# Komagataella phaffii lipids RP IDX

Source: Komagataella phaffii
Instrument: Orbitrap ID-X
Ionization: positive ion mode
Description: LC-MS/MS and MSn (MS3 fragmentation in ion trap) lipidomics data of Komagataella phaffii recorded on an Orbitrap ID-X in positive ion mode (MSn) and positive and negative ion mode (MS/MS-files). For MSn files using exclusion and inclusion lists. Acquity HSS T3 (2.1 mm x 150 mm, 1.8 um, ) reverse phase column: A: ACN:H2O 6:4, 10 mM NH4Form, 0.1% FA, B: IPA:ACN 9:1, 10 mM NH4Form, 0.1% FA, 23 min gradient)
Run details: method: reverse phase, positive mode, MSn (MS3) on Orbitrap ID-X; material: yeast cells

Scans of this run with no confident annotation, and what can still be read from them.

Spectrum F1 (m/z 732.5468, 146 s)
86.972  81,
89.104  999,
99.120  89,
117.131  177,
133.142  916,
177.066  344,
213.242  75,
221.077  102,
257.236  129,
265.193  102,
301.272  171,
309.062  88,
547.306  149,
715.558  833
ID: Ion formula C36H78NO13+; adduct and structure open. A better scan would help confirm this. Some main peaks are unassigned, so the spectrum may be mixed.

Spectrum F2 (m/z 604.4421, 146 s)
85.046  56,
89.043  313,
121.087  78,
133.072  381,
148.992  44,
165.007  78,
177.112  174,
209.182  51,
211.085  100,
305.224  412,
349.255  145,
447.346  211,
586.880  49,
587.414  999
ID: Mass differences fit NH3 to 587.414.

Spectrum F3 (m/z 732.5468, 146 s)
89.059  66 <C4H9O2+>,
117.091  30 <C6H13O2+>,
133.085  166 <C6H13O3+>,
147.105  19,
147.113  21,
177.112  143 <C8H17O4+>,
221.138  54 <C10H21O5+>,
257.247  136 <C16H33O2+>,
265.164  34 <C12H25O6+>,
301.273  76 <C18H37O3+>,
309.191  29 <C14H29O7+>,
547.332  39 <C24H51O13+>,
715.520  445 <C36H75O13+ (NH3 lost)>,
732.546  999 <precursor>
ID: [M+NH4]+ of C36H74O13; probably CCCCCCCCCCCCOCCOCCOCCOCCOCCOCCOCCOCCOCCOCCOCCOCCO or a near isomer. Likely class: Organooxygen compounds.
Ranked candidates for C36H74O13 [M+NH4]+: CCCCCCCCCCCCOCCOCCOCCOCCOCCOCCOCCOCCOCCOCCOCCOCCO 0.72; other 0.28
